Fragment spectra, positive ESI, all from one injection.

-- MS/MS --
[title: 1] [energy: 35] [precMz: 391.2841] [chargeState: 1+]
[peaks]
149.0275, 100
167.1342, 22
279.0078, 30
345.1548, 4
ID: Best ion formula, uncertain: C24H39O4+. Some main peaks are unassigned, so the spectrum may be mixed. RT = 425 s

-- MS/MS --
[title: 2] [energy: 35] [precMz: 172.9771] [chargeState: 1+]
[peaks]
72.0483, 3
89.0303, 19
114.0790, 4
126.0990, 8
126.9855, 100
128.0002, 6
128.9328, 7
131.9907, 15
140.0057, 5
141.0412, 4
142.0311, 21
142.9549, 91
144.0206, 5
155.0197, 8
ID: Likely inorganic or metal-containing ion. A better scan would help confirm this. (p = 0.78). RT = 427 s

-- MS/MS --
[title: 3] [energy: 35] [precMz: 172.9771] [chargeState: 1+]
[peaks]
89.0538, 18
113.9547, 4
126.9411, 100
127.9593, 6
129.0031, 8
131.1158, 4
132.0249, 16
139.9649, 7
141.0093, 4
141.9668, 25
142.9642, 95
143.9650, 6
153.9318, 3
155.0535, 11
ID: Likely inorganic or metal-containing ion. A better scan would help confirm this. (p = 0.78). RT = 429 s

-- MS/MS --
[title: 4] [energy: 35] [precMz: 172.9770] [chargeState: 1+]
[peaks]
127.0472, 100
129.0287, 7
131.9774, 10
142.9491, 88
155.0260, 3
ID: Likely inorganic or metal-containing ion. A better scan would help confirm this. (p = 0.78). RT = 432 s

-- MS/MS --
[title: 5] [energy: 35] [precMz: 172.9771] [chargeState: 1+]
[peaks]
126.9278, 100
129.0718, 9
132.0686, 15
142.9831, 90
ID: Likely inorganic or metal-containing ion. (p = 0.65). RT = 435 s

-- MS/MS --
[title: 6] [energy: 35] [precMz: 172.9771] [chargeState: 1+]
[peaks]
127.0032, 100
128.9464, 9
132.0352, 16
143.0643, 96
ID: Likely inorganic or metal-containing ion. A better scan would help confirm this. (p = 0.78). RT = 437 s

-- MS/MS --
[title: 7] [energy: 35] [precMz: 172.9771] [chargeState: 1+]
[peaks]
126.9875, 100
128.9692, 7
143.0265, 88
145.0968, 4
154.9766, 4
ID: Likely inorganic or metal-containing ion. A better scan would help confirm this. (p = 0.78). RT = 440 s

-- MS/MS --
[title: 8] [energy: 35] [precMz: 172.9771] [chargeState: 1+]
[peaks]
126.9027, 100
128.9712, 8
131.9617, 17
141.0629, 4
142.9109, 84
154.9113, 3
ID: Likely inorganic or metal-containing ion. (p = 0.65). RT = 443 s

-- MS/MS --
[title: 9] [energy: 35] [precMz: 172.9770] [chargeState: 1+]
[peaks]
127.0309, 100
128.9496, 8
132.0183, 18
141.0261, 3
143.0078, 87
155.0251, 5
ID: Likely inorganic or metal-containing ion. A better scan would help confirm this. (p = 0.78). RT = 445 s

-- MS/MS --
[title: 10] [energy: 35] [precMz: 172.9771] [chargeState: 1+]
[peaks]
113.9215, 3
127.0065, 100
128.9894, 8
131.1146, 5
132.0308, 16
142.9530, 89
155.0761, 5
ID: Likely inorganic or metal-containing ion. A better scan would help confirm this. (p = 0.78). RT = 447 s

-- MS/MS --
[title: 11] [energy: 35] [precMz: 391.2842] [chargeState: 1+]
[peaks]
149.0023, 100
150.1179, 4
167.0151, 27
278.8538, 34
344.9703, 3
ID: Likely siloxane background ion. A better scan would help confirm this. (p = 0.93). RT = 450 s

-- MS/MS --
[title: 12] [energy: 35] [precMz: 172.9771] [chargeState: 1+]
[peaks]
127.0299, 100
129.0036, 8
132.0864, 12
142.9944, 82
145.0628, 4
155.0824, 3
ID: Likely inorganic or metal-containing ion. A better scan would help confirm this. (p = 0.78). RT = 450 s

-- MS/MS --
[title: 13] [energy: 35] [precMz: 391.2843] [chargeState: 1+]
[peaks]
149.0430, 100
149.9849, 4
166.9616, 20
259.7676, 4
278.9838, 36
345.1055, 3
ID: Likely siloxane background ion. A better scan would help confirm this. (p = 0.93). RT = 452 s

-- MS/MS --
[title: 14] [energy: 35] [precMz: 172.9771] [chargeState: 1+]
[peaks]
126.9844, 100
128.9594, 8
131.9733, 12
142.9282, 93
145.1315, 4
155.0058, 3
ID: Likely inorganic or metal-containing ion. (p = 0.65). RT = 453 s

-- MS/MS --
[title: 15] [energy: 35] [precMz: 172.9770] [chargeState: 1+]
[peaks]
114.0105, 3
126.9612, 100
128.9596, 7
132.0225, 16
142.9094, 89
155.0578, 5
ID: Likely inorganic or metal-containing ion. (p = 0.65). RT = 455 s

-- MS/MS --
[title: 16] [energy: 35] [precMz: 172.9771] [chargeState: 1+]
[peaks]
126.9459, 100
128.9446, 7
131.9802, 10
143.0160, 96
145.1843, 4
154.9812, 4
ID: Likely inorganic or metal-containing ion. A better scan would help confirm this. (p = 0.78). RT = 458 s

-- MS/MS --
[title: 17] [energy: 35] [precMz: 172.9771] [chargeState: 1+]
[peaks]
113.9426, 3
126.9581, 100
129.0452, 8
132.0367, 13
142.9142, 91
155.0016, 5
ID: Likely inorganic or metal-containing ion. A better scan would help confirm this. (p = 0.78). RT = 463 s

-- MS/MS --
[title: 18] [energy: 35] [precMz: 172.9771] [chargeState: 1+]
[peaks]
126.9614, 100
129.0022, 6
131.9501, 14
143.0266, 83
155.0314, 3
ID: Likely inorganic or metal-containing ion. A better scan would help confirm this. (p = 0.78). RT = 465 s

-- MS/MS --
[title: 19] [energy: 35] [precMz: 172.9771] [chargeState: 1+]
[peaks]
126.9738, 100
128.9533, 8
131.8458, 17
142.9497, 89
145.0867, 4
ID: Likely inorganic or metal-containing ion. (p = 0.65). RT = 468 s

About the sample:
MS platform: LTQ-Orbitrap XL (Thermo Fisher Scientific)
This injection: a blank or control run
Title: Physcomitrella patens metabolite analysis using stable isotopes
